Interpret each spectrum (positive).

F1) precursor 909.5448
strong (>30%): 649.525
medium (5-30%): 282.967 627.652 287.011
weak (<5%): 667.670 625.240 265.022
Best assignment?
C49H82O13P+; most likely C49H81O13P as [M+H]+. No structure assigned. Class: Glycerophospholipids. Retention time: 5160 s.
Fragment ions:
  287.011 C14H8O5P+
  649.525 C36H73O9+

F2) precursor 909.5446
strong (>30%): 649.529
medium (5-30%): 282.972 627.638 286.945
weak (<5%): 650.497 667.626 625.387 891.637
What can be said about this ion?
C49H82O13P+; most likely C49H81O13P as [M+H]+. No structure assigned. Retention time: 5030 s.
Fragment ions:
  649.529 C40H74O4P+

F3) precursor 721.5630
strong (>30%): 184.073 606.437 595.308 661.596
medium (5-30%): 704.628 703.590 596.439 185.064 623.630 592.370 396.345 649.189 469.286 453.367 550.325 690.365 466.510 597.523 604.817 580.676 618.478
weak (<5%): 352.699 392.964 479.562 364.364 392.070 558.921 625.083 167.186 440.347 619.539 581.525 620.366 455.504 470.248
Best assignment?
A weak lead: SM 37:4;O2, C42H79N2O6P, [M+H-H2O]+. Retention time: 5366 s.

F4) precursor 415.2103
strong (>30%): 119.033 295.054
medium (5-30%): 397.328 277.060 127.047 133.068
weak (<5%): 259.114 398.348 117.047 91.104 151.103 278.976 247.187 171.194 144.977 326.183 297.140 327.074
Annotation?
Ion formula probably C24H31O6+. A better scan would help confirm this. Retention time: 5116 s.
Fragment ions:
  119.033 C4H7O4+

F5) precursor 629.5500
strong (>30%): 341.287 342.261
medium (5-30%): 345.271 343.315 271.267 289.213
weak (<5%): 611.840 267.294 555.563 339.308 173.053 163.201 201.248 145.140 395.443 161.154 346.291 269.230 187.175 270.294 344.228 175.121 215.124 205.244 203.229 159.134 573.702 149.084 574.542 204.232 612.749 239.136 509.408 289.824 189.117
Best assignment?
Ion formula probably C41H73O4+. Retention time: 5301 s.

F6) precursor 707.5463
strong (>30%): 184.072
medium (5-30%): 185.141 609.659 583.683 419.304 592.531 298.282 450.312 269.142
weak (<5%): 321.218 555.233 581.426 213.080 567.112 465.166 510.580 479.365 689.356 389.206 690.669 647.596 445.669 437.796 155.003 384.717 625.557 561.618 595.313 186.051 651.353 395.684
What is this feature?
Ion formula probably C41H76N2O5P+. Retention time: 5127 s.

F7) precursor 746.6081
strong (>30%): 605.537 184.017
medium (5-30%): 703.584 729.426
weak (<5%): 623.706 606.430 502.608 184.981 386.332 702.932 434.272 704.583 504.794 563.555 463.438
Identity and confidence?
Ranked ion formulas (unconfirmed): C42H85NO7P+ (65% of fragment height). Retention time: 4979 s.

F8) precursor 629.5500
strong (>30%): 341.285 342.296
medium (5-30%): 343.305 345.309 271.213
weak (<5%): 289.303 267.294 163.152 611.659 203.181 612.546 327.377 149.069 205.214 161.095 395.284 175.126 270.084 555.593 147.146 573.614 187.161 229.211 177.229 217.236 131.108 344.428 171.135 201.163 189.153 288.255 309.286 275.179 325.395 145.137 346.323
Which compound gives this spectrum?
Ion formula probably C41H73O4+. Retention time: 5232 s.
Fragment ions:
  341.285 C24H37O+

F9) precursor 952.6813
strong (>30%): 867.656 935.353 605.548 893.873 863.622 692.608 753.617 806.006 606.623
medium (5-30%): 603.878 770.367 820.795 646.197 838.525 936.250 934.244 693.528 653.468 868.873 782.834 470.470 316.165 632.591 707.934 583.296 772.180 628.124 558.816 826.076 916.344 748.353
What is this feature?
Ion formula probably C50H99NO13P+. Retention time: 5282 s.

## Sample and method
Sample origin: Homo sapiens
Mass spectrometer: LTQ Orbitrap Velos
Preparation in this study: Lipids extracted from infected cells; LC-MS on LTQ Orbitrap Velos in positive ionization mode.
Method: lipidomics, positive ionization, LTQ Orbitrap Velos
Treatment: icSARS-CoV delta ORF6 mutant infection
Material: cells
Dose: MOI 5
Time: 60 h post-infection
Strain: 2B4
Project: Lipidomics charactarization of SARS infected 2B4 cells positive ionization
